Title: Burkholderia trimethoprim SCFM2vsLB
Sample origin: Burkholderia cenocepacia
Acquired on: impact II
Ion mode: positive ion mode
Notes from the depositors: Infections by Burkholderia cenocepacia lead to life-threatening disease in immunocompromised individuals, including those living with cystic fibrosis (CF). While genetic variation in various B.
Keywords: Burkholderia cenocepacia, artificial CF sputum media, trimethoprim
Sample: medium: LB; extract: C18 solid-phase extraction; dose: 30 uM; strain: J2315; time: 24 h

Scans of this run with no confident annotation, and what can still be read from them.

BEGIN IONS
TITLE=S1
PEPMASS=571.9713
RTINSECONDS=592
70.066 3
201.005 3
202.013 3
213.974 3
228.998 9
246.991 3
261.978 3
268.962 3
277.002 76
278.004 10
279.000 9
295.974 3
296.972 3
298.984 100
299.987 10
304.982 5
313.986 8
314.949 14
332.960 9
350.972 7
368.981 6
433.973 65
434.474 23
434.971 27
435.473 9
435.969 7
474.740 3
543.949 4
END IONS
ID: Reads as inorganic or metal-containing ion.

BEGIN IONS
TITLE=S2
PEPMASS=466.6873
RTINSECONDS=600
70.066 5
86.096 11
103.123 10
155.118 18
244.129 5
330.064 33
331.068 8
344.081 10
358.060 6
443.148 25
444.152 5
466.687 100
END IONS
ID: Low-mass fragments fit 103.123 C5H15N2+, 86.096 C5H12N+, 70.066 C4H8N+. Commonly read as 86.096 (leucine or isoleucine immonium), 70.066 (proline immonium), though other structures fit. No confident formula. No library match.

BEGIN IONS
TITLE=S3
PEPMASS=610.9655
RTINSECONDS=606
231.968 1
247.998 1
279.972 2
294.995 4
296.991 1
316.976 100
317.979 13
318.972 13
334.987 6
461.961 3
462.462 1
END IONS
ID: Reads as inorganic or metal-containing ion.

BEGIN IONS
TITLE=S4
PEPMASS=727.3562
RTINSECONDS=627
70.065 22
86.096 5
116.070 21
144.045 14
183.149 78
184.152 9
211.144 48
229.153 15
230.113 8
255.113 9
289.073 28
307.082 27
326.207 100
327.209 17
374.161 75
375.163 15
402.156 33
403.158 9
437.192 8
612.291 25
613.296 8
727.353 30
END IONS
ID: Low-mass fragments fit 116.070 C5H10NO2+, 70.065 C4H8N+. Commonly read as 70.065 (proline immonium), though other structures fit. No confident formula. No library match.

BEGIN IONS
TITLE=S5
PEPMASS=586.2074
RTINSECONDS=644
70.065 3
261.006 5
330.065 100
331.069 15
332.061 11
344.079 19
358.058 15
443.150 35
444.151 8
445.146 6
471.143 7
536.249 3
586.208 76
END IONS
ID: Candidate ion formulas, none certain: C30H36NO9S+, score 0.16. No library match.

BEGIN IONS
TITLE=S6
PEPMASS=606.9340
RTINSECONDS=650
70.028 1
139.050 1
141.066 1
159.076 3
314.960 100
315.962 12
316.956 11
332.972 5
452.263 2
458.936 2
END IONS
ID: Reads as inorganic or metal-containing ion.

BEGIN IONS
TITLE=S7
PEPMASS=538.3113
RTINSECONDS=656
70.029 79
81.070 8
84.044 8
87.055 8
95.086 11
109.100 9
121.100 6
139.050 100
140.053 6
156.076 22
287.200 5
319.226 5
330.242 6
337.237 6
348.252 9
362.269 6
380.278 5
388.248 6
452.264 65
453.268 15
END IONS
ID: Low-mass fragments fit 87.055 C3H7N2O+, 70.029 C3H4NO+. No confident formula. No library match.

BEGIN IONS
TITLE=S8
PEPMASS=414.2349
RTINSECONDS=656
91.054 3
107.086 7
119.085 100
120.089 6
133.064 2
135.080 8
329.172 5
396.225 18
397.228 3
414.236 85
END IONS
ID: Precursor loses H2O to 396.225. Candidate ion formulas, none certain: C23H32N3O4+, score 0.18. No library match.

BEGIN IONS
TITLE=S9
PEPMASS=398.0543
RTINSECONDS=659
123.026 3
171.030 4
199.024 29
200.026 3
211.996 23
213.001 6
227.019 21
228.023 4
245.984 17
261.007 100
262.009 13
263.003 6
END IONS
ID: Candidate ion formulas, none certain: C16H16NO9S+, score 0.48. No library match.

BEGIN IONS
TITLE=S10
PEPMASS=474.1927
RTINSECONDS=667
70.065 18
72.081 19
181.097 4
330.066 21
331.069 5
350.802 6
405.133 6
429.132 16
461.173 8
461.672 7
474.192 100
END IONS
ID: Precursor loses C2H7N to 429.132. Low-mass fragments fit 72.081 C4H10N+, 70.065 C4H8N+. Commonly read as 70.065 (proline immonium), though other structures fit. No confident formula. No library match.

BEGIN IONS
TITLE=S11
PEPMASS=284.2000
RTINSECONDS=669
144.081 6 C10H10N+
172.076 3 C11H10NO+
173.083 54
174.087 7
184.075 6 C12H10NO+
186.092 6 C12H12NO+ (C7H14 lost)
198.090 5 C13H12NO+ (C6H14 lost)
284.200 100 precursor
END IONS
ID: [M+H]+ of C19H25NO; best candidate, uncertain: 3-methyl-2-[(E)-non-2-enyl]-1H-quinolin-4-one, CCCCCCC=CCc1[nH]c2ccccc2c(=O)c1C. Class: Quinolines and derivatives.
Ranked candidates for C19H25NO [M+H]+: 3-methyl-2-[(E)-non-2-enyl]-1H-quinolin-4-one, CCCCCCC=CCc1[nH]c2ccccc2c(=O)c1C (0.61) | 2-methyl-3-[(Z)-non-2-enyl]-1H-quinolin-4-one, CCCCCCC=CCc1c(C)[nH]c2ccccc2c1=O (0.06) | none of these (0.33)

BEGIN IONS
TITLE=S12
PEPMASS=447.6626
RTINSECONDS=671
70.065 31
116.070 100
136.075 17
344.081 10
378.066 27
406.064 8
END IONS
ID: Low-mass fragments fit 116.070 C5H10NO2+, 70.065 C4H8N+. Commonly read as 70.065 (proline immonium), though other structures fit. No confident formula. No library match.

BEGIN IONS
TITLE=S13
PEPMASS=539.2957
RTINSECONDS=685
70.029 100 C3H4NO+
81.070 8 C6H9+
93.070 4 C7H9+
95.085 12 C7H11+
107.086 4 C8H11+
109.101 9 C8H13+
111.081 6 C7H11O+
113.070 12 C5H9N2O+
121.101 9 C9H13+
131.085 5 C10H11+
135.116 5 C10H15+
139.050 47 C6H7N2O2+
147.080 4 C10H11O+
157.061 27 C6H9N2O3+
287.200 9 C19H27O2+
319.226 7 C20H31O3+
330.242 9 C21H32NO2+
337.237 38 C20H33O4+
338.240 6
348.253 12 C21H34NO3+
362.268 7 C22H36NO3+
380.280 6 C22H38NO4+
388.249 5 C23H34NO4+
406.260 5 C23H36NO5+
434.253 5 C24H36NO6+
452.264 52 C24H38NO7+ (C3H5NO2 lost)
453.265 12
539.296 4 precursor
END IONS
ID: Ion formula probably C27H43N2O9+.

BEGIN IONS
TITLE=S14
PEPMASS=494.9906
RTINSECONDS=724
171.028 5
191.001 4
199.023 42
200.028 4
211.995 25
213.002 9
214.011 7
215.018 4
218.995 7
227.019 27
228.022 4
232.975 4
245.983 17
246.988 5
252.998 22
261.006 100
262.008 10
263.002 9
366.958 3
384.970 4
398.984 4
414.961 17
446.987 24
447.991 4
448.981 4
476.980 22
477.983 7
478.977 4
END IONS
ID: Reads as iron adduct ion (FeC18H17NO10S+).

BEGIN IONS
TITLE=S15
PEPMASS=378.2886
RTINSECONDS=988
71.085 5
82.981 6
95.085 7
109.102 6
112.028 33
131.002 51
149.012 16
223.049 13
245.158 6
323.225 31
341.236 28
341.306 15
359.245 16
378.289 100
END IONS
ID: Low-mass fragments fit 109.102 C8H13+, 71.085 C5H11+. No confident formula. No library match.
